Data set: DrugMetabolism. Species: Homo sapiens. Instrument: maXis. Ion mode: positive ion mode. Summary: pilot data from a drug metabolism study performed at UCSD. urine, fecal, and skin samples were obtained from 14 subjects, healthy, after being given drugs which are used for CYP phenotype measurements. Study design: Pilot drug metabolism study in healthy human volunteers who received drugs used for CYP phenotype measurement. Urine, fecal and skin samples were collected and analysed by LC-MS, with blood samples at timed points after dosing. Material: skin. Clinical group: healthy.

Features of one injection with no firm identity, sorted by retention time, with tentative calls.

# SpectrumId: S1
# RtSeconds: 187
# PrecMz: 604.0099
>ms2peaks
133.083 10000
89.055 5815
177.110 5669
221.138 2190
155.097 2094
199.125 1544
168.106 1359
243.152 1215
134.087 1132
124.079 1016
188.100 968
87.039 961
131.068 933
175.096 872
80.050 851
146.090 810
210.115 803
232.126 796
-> Fragments with one fitting formula: 146.090 C5H12N3O2+, 80.050 C5H6N+.

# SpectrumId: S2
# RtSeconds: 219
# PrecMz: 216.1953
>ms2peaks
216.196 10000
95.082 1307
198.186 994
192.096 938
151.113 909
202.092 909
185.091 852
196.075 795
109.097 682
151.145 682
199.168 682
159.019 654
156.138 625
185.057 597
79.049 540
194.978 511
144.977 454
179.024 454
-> Neutral losses: NH3 to 199.168. Ion formula probably C12H26NO2+.

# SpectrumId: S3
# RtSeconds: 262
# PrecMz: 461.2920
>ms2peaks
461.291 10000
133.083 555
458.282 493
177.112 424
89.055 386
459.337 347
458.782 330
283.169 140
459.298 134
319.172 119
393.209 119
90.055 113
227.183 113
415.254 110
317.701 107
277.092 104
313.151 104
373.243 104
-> Fragments with one fitting formula: 90.055 C3H8NO2+.

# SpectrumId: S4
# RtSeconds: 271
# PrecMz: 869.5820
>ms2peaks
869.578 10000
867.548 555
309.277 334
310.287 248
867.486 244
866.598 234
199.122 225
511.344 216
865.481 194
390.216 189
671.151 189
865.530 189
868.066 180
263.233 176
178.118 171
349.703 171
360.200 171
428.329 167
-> Ion formula probably C44H85O16+. Another ion of the same compound would help confirm this.

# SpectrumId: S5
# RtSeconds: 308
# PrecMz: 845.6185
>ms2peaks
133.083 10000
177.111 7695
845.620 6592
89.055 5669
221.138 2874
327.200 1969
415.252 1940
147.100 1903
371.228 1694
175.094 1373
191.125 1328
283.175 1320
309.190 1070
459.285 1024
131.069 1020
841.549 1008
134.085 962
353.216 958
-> Ion formula probably C43H89O15+. Class: Organooxygen compounds.

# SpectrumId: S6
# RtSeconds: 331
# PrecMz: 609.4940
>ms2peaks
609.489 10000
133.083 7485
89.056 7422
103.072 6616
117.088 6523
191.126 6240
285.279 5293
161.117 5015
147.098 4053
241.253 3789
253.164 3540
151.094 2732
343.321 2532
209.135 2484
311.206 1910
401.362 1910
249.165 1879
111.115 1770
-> Fragment formulas: 285.279 C18H37O2+, 241.253 C16H33O+, 191.126 C9H19O4+, 161.117 C8H17O3+. Ion C33H69O9+, likely [M+H]+ of C33H68O9; structure open.

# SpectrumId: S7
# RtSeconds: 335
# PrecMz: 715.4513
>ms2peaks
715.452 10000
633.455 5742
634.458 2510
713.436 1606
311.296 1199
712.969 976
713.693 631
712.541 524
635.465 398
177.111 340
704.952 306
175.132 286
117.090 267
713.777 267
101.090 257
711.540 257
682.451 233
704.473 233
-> Ranked ion formulas (unconfirmed): C38H68O10P+ (score 0.15, explains 61%).

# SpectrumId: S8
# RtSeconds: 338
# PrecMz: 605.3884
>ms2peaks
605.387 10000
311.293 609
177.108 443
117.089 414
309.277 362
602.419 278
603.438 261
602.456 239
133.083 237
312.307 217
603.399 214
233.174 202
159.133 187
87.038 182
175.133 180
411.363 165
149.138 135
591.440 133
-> Ion formula probably C31H57O11+.

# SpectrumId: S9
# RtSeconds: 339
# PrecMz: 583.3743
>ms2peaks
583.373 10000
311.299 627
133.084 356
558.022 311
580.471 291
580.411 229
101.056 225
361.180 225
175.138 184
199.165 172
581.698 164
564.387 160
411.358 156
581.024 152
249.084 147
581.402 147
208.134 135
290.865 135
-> No confident match or formula.

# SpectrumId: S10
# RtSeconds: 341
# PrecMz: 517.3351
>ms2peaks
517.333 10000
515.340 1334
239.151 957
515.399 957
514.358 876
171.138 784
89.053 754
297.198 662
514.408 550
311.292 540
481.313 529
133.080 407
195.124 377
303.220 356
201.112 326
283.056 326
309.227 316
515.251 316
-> Neutral losses: 2 H2O to 481.313.

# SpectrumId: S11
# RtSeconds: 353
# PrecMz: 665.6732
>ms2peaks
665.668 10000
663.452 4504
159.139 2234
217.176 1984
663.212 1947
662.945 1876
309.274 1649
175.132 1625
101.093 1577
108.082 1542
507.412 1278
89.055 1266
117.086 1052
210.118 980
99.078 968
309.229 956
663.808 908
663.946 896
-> Fragments with one fitting formula: 159.139 C9H19O2+, 108.082 C7H10N+.

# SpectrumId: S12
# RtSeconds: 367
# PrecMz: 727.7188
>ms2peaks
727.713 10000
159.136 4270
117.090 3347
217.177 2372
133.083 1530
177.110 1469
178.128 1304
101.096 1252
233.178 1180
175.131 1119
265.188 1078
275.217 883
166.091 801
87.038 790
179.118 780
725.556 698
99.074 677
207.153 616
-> Ranked ion formulas (unconfirmed): C46H95O5+ (score 0.36, explains 45%).

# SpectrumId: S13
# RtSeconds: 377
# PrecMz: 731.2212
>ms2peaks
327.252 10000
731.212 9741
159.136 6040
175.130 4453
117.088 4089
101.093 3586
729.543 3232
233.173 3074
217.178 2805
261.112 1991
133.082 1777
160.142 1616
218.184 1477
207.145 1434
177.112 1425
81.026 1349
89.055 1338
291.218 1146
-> Fragments with one fitting formula: 160.142 C7H18N3O+.

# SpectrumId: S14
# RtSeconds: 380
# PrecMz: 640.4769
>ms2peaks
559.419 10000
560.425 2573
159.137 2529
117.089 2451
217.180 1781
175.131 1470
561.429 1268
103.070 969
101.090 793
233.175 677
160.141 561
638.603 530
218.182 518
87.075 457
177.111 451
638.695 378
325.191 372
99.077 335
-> Ranked ion formulas (unconfirmed): C36H66NO8+ (score 0.55, explains 66%). If C36H66NO8+: fragment formulas: 559.419 C31H59O8+, 159.137 C9H19O2+, 117.089 C6H13O2+.

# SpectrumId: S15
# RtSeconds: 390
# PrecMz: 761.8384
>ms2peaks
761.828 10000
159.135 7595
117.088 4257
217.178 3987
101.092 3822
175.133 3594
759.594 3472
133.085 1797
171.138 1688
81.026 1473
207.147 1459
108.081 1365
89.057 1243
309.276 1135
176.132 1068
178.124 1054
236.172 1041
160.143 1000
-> Fragments with one fitting formula: 160.143 C7H18N3O+, 108.081 C7H10N+.

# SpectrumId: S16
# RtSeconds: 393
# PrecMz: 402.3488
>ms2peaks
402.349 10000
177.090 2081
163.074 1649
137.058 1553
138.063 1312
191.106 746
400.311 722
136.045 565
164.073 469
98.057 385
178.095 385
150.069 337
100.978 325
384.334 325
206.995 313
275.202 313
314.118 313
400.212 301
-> Neutral losses: H2O to 384.334. Ranked ion formulas (unconfirmed): C25H44N3O+ (score 0.33, explains 36%); C23H49NO2P+ (score 0.13, explains 48%).

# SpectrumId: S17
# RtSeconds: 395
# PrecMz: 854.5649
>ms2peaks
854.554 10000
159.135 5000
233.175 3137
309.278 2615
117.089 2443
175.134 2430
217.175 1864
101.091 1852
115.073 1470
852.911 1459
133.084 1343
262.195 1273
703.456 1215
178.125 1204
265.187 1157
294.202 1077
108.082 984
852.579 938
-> Ion formula probably C48H82NNaO8P+. Another ion of the same compound would help confirm this.

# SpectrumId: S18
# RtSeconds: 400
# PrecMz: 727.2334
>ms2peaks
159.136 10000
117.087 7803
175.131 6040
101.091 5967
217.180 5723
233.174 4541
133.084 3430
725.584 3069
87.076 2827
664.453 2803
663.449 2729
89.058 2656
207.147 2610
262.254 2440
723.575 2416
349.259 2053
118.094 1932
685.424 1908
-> Fragments with one fitting formula: 89.058 C4H9O2+.

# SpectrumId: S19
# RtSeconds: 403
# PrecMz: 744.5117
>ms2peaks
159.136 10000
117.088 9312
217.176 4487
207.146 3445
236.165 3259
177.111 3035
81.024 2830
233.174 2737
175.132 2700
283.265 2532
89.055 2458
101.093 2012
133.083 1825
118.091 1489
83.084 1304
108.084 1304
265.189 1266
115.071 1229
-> Fragments with one fitting formula: 83.084 C6H11+.

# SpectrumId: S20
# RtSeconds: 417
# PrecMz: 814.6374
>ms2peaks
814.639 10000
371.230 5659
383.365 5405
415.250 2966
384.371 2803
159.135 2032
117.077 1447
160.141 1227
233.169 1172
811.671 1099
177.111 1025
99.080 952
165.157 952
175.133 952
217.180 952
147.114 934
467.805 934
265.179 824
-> Unassigned.

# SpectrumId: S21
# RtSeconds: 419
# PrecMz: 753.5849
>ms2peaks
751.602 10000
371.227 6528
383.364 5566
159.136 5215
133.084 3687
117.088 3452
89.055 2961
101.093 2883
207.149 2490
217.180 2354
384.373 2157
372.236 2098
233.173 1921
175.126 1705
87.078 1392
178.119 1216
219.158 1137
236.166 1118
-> Ion formula probably C44H81O9+. Another ion of the same compound would help confirm this.

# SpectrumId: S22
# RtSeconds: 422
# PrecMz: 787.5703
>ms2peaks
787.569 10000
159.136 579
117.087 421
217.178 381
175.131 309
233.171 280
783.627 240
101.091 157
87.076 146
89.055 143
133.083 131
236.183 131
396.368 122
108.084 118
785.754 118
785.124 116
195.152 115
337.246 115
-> No confident match or formula.

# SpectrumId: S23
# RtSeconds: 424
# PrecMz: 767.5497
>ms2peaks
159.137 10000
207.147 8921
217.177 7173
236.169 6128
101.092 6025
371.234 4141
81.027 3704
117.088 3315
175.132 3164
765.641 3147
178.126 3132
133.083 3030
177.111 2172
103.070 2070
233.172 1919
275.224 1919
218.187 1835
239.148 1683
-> No confident match or formula.

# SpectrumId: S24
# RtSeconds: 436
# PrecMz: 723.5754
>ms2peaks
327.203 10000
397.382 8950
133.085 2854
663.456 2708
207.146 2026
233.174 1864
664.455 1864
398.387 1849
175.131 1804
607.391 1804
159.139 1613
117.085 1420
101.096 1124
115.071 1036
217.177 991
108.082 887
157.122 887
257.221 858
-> Fragments with one fitting formula: 159.139 C9H19O2+.

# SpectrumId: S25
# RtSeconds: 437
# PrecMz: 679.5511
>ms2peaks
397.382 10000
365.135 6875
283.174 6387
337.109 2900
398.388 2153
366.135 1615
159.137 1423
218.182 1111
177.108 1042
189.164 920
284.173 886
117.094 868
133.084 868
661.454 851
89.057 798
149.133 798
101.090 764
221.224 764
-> Ion formula probably C41H75O7+.

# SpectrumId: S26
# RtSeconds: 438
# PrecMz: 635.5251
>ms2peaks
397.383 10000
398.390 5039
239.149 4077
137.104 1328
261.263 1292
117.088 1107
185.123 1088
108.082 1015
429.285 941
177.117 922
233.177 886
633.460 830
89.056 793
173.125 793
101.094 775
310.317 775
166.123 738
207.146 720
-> Fragments with one fitting formula: 108.082 C7H10N+.
